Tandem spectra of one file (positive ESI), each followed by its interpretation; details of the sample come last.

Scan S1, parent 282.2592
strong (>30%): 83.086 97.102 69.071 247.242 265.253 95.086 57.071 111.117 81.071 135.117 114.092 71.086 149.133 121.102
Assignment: Small ions: 81.071 C6H9+, 71.086 C5H11+, 69.071 C5H9+, 57.071 C4H9+. RT = 836 s

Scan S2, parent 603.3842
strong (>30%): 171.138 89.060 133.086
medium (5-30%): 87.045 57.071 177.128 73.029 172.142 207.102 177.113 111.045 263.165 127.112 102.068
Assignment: Small ions: 133.086 C6H13O3+, 127.112 C8H15O+, 111.045 C6H7O2+, 89.060 C4H9O2+, 87.045 C4H7O2+, 73.029 C3H5O2+, 57.071 C4H9+. RT = 843 s

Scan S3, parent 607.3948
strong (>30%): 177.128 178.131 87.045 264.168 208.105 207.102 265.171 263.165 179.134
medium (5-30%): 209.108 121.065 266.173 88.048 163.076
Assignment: Small ions: 121.065 C8H9O+, 87.045 C4H7O2+. RT = 855 s

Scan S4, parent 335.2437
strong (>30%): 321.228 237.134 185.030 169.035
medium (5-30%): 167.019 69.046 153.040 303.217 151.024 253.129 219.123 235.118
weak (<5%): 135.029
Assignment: Losses from the precursor: CH4O to 303.217. Small ions: 69.046 C3H5N2+. RT = 845 s

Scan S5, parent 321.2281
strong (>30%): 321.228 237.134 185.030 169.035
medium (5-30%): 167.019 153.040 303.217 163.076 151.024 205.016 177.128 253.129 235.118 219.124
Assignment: Best ion formula, uncertain: C16H33O6+. The call may need more than this one scan. RT = 861 s

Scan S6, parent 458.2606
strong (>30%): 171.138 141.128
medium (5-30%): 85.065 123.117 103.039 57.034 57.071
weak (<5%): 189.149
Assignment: Ranked ion formulas (unconfirmed): C19H40NO11+ 0.76. If right, neutral C19H36O11, [M+NH4]+. If C19H40NO11+: fragment formulas: 189.149 C10H21O3+, 171.138 C10H19O2+, 141.128 C9H17O+, 123.117 C9H15+, 103.039 C4H7O3+, 85.065 C5H9O+, 57.071 C4H9+, 57.034 C3H5O+. RT = 859 s

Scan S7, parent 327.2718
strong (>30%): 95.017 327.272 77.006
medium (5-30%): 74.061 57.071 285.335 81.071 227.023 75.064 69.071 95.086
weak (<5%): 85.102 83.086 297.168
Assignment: Small ions: 95.086 C7H11+, 81.071 C6H9+, 74.061 C3H8NO+, 69.071 C5H9+, 57.071 C4H9+. RT = 858 s

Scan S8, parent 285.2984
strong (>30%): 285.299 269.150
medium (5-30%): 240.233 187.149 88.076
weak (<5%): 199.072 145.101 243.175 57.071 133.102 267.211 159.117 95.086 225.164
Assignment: Small ions: 57.071 C4H9+. RT = 859 s

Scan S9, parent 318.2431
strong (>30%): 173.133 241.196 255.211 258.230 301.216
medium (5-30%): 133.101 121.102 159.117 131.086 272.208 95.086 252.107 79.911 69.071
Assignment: Tentatively dehydroabietic acid, CC(C)c1ccc2c(c1)CCC1C(C)(C(=O)O)CCCC21C or a related isomer (C20H28O2, [M+NH4]+). Class: Prenol lipids. RT = 841 s.
Chance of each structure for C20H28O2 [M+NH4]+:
0.31 dehydroabietic acid, CC(C)c1ccc2c(c1)CCC1C(C)(C(=O)O)CCCC21C
0.69 not listed
Peaks:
69.071 C5H9+
95.086 C7H11+
121.102 C9H13+
131.086 C10H11+
133.101 C10H13+
159.117 C12H15+
173.133 C13H17+
241.196 C18H25+ loss of C2H7NO2
255.211 C19H27+ loss of CH5NO2

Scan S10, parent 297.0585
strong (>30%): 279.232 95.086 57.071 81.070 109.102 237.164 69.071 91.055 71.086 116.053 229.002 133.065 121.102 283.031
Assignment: Best ion formula, uncertain: C9H17N2O5S2+. The call may need more than this one scan. RT = 839 s.
Peaks:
57.071 C4H9+
69.071 C5H9+
71.086 C5H11+
81.070 C6H9+
91.055 C7H7+
95.086 C7H11+
109.102 C8H13+
116.053 C5H10NS+
121.102 C9H13+
133.065 C9H9O+

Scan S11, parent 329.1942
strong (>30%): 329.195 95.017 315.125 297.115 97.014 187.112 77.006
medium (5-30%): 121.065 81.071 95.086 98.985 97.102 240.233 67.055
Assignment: Small ions: 121.065 C8H9O+, 97.102 C7H13+, 95.086 C7H11+, 81.071 C6H9+, 67.055 C5H7+. RT = 857 s

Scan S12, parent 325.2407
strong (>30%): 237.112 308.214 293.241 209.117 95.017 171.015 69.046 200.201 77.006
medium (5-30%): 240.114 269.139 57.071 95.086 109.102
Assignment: Losses from the precursor: NH3 to 308.214. Small ions: 109.102 C8H13+, 95.086 C7H11+, 69.046 C3H5N2+. RT = 849 s

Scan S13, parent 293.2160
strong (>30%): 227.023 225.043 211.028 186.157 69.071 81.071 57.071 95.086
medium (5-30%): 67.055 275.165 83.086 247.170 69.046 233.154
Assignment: Best ion formula, uncertain: C14H30NO5+. The selected precursor is its M+1 isotope peak. RT = 853 s

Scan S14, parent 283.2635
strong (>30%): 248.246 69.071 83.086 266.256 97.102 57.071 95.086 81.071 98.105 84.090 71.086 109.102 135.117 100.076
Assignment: Ion formula C18H35O2+; adduct and structure open. RT = 853 s.
Peaks:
57.071 C4H9+
69.071 C5H9+
71.086 C5H11+
81.071 C6H9+
83.086 C6H11+
95.086 C7H11+
97.102 C7H13+
109.102 C8H13+
135.117 C10H15+

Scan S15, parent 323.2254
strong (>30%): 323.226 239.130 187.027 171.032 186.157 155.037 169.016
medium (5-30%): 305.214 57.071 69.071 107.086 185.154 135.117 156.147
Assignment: Small ions: 135.117 C10H15+, 107.086 C8H11+, 69.071 C5H9+. RT = 857 s

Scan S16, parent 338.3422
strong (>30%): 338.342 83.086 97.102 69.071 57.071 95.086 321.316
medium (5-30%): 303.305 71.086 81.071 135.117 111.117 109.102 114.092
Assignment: Ion C22H44NO+, likely [M+H]+ of C22H43NO; structure open. RT = 846 s.
Peaks:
57.071 C4H9+
69.071 C5H9+
71.086 C5H11+
81.071 C6H9+
83.086 C6H11+
95.086 C7H11+
97.102 C7H13+
109.102 C8H13+
111.117 C8H15+
114.092 C6H12NO+
135.117 C10H15+
303.305 C22H39+ loss of H2O + NH3
321.316 C22H41O+ loss of NH3
338.342 precursor

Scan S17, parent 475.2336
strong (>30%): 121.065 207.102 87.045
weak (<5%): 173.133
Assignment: Best ion formula, uncertain: C26H35O8+. RT = 840 s.
Chance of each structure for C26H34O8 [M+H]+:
0.22 Cc1cc(CCC(=O)OCCOCCOCCOC(=O)CCc2ccc(O)c(C)c2)ccc1O
0.05 COc1ccc(CCC(=O)OCCOCCOCCOC(=O)CCc2ccc(OC)cc2)cc1 (in silico)
0.73 not listed
Peaks:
87.045 C4H7O2+
121.065 C8H9O+
173.133 C13H17+
207.102 C12H15O3+

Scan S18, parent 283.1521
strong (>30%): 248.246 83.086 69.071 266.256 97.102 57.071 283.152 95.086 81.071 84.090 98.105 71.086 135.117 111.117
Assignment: Best ion formula, uncertain: C13H24NaO5+. Another ion of the same compound would help confirm this. RT = 837 s.
Peaks:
57.071 C4H9+
69.071 C5H9+
71.086 C5H11+
81.071 C6H9+
83.086 C6H11+
95.086 C7H11+
97.102 C7H13+
111.117 C8H15+
135.117 C10H15+
283.152 precursor

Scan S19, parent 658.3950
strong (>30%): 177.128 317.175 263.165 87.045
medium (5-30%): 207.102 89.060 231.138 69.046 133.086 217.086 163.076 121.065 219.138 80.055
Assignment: Best ion formula, uncertain: C37H56NO9+. RT = 856 s.
Peaks:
87.045 C4H7O2+
121.065 C8H9O+
163.076 C10H11O2+
177.128 C12H17O+
207.102 C12H15O3+
217.086 C13H13O3+
219.138 C14H19O2+
231.138 C15H19O2+
263.165 C16H23O3+
317.175 C19H25O4+

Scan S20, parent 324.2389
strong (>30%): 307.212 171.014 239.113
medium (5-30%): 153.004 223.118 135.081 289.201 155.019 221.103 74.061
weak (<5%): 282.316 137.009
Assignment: Losses from the precursor: NH3 to 307.212. Small ions: 74.061 C3H8NO+. RT = 850 s

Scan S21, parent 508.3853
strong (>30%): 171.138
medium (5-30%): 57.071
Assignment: Tentatively CCCCC(CC)C(=O)OCCOCCOCCOCCOCCOC(=O)C(CC)CCCC or a related isomer (C26H50O8, [M+NH4]+). RT = 858 s.
Chance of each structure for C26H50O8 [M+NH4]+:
0.34 CCCCC(CC)C(=O)OCCOCCOCCOCCOCCOC(=O)C(CC)CCCC
0.03 CCCCCCCC(=O)OCCOCCOCCOCCOCCOC(=O)C(CC)CCCC
0.63 not listed
Peaks:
57.071 C4H9+
171.138 C10H19O2+

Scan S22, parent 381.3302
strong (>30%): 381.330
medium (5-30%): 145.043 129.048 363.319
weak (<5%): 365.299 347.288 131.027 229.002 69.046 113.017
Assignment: Losses from the precursor: H2O to 363.319. Small ions: 69.046 C3H5N2+. RT = 860 s

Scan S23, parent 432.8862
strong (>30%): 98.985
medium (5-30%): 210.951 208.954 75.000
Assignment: Likely inorganic or metal-containing ion. RT = 861 s

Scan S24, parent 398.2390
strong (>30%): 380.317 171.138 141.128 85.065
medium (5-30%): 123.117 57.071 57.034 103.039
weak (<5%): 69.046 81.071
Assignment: Best ion formula, uncertain: C17H36NO9+. RT = 843 s.
Peaks:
57.034 C3H5O+
57.071 C4H9+
81.071 C6H9+
85.065 C5H9O+
103.039 C4H7O3+
123.117 C9H15+
141.128 C9H17O+
171.138 C10H19O2+

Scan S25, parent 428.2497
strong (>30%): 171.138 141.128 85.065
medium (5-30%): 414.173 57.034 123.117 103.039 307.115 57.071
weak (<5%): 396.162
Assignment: Ranked ion formulas (unconfirmed): C18H38NO10+ 0.78. If right, neutral C18H34O10, [M+NH4]+. If C18H38NO10+: main product ions: 171.138 C10H19O2+, 141.128 C9H17O+, 123.117 C9H15+, 103.039 C4H7O3+, 85.065 C5H9O+, 57.071 C4H9+, 57.034 C3H5O+. RT = 851 s

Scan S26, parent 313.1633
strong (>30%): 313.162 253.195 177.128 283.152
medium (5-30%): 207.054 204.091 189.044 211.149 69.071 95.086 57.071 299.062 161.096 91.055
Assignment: Ranked ion formulas (unconfirmed): C20H25OS+ 0.43. Small ions: 95.086 C7H11+, 91.055 C7H7+, 69.071 C5H9+, 57.071 C4H9+. RT = 856 s

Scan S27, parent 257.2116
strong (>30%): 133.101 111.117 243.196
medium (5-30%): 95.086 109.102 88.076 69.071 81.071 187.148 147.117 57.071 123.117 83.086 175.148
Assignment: Ion C15H29O3+, likely [M+H]+ of C15H28O3; structure open. RT = 857 s.
Peaks:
57.071 C4H9+
69.071 C5H9+
81.071 C6H9+
83.086 C6H11+
95.086 C7H11+
109.102 C8H13+
111.117 C8H15+
123.117 C9H15+
133.101 C10H13+
175.148 C13H19+ loss of C2H10O3
187.148 C14H19+ loss of CH10O3
243.196 C14H27O3+ loss of CH2

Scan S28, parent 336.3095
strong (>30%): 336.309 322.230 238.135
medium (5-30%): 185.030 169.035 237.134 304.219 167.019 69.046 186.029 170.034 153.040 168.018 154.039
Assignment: Small ions: 69.046 C3H5N2+. RT = 857 s

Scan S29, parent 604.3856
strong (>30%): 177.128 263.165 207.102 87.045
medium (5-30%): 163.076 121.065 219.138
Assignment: Likely Cc1cc(CCC(=O)OCCOCCOCCOC(=O)CCc2cc(C)c(O)c(C(C)(C)C)c2)cc(C(C)(C)C)c1O (C34H50O8, [M+NH4]+). RT = 861 s.
Chance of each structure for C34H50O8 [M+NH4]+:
0.73 Cc1cc(CCC(=O)OCCOCCOCCOC(=O)CCc2cc(C)c(O)c(C(C)(C)C)c2)cc(C(C)(C)C)c1O
0.27 not listed
Peaks:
87.045 C4H7O2+
121.065 C8H9O+
163.076 C10H11O2+
177.128 C12H17O+
207.102 C12H15O3+
219.138 C14H19O2+
263.165 C16H23O3+

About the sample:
MS platform: Q Exactive
Study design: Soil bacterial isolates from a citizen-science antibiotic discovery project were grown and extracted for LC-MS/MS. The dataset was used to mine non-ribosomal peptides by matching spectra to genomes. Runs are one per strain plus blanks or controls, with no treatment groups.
Run type: blank
Project: Tiny Earth JGI strains Batch 1
Repository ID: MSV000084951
